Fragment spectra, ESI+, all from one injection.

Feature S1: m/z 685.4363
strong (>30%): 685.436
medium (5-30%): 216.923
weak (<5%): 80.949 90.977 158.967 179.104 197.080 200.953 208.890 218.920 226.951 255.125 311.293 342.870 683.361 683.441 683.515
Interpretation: The ion is C42H63NaO4P+. This ion alone may not settle the call. Observed at 651 s.

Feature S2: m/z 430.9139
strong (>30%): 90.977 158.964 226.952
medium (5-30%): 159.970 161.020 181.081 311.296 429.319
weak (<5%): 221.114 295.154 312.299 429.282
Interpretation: Likely inorganic or metal-containing ion. (p = 0.80). Observed at 665 s.

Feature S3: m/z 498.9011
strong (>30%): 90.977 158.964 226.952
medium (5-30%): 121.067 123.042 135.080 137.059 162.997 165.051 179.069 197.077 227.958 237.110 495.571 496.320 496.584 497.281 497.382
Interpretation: Reads as salt cluster ion (C7H7O14Na8+). (p = 0.64). Observed at 665 s.

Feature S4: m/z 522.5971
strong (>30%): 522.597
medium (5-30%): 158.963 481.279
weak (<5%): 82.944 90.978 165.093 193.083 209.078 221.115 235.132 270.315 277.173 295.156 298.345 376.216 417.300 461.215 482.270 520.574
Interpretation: Best ion formula, uncertain: C36H76N+. This spectrum alone may not be enough to confirm it. Observed at 670 s.

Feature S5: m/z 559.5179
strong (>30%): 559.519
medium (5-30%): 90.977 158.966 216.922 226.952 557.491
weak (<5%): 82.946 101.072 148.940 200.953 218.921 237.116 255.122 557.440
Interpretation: Likely inorganic or metal-containing ion. (p = 0.80). Observed at 673 s.

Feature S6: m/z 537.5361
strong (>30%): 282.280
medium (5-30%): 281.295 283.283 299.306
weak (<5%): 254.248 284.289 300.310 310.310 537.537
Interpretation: [M+H]+ of C34H68N2O2; a weak lead is N-[2-(hexadecanoylamino)ethyl]hexadecanamide, CCCCCCCCCCCCCCCC(=O)NCCNC(=O)CCCCCCCCCCCCCCC or something close to it. (p = 0.68). Observed at 683 s.
Chance of each structure for C34H68N2O2 [M+H]+: N-[2-(hexadecanoylamino)ethyl]hexadecanamide, CCCCCCCCCCCCCCCC(=O)NCCNC(=O)CCCCCCCCCCCCCCC 0.68; other 0.32
Fragment ions: 281.295 C18H37N2+; 282.280 C18H36NO+; 299.306 C18H39N2O+; 537.537 C34H69N2O2+ precursor

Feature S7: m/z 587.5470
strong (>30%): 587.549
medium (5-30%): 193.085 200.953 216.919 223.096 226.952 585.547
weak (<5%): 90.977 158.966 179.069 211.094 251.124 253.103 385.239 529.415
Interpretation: Likely inorganic or metal-containing ion. This scan alone may not settle the call. (p = 0.78). Observed at 687 s.

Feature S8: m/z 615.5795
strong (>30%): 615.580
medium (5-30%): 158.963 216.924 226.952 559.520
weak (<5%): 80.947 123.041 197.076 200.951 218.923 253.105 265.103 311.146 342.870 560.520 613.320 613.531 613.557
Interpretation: Likely inorganic or metal-containing ion. This scan alone may not settle the call. (p = 0.78). Observed at 691 s.

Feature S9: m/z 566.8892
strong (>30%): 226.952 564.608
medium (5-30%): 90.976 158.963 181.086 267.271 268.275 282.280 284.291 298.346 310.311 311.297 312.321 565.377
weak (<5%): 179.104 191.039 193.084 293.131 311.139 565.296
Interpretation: Likely inorganic or metal-containing ion. (p = 0.80). Observed at 691 s.

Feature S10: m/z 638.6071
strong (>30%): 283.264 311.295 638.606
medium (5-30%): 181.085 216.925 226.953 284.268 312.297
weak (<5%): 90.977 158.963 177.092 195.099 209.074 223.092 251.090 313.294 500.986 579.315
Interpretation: Best ion formula, uncertain: C40H80NO4+. (p = 0.85). Observed at 701 s.
Fragment ions: 177.092 C11H13O2+; 181.085 C10H13O3+; 195.099 C11H15O3+; 283.264 C18H35O2+; 311.295 C20H39O2+; 638.606 C40H80NO4+ precursor

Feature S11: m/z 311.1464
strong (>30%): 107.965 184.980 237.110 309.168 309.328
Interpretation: Best ion formula, uncertain: C14H24NaO6+. Much of the strong signal is not assigned to this ion. Observed at 706 s.

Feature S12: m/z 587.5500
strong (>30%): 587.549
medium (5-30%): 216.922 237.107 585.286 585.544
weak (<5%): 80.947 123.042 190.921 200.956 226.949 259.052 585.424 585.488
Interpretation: Likely inorganic or metal-containing ion. This scan alone may not settle the call. (p = 0.78). Observed at 709 s.

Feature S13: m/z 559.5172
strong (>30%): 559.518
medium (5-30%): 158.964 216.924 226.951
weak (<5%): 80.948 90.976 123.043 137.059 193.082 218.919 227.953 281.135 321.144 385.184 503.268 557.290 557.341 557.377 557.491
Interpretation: Likely inorganic or metal-containing ion. (p = 0.80). Observed at 713 s.

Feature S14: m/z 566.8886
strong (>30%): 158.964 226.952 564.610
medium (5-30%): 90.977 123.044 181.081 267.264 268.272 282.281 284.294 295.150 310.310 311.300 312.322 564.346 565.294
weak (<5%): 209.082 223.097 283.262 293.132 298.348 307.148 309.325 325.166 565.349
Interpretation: Likely inorganic or metal-containing ion. (p = 0.80). Observed at 716 s.

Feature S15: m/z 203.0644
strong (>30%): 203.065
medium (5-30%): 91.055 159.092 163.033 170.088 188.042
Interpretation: Best ion formula, uncertain: C11H11N2S+. (p = 0.59). Observed at 721 s.
Chance of each structure for C11H10N2S [M+H]+: 1,6-dimethyl-[1,3]thiazolo[3,2-a]benzimidazole, Cc1ccc2c(c1)nc1scc(C)n12 0.11; other 0.89
Fragment ions: 91.055 C7H7+ loss of C4H4N2S; 159.092 C10H11N2+ loss of CS; 163.033 C8H7N2S+ loss of C3H4; 203.065 C11H11N2S+ precursor

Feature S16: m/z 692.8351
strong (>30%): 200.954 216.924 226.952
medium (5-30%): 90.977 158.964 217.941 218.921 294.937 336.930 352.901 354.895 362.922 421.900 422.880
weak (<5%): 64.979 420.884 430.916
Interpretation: Likely inorganic or metal-containing ion. (p = 0.80). Observed at 727 s.

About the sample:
Instrument: maXis
Sample: method: C18 reverse phase, positive ESI, Bruker maXis Impact; run type: blank
Study: SEED - Mouse Fecal Samples
Tags: mouse, fecal, CMI, SEED
MassIVE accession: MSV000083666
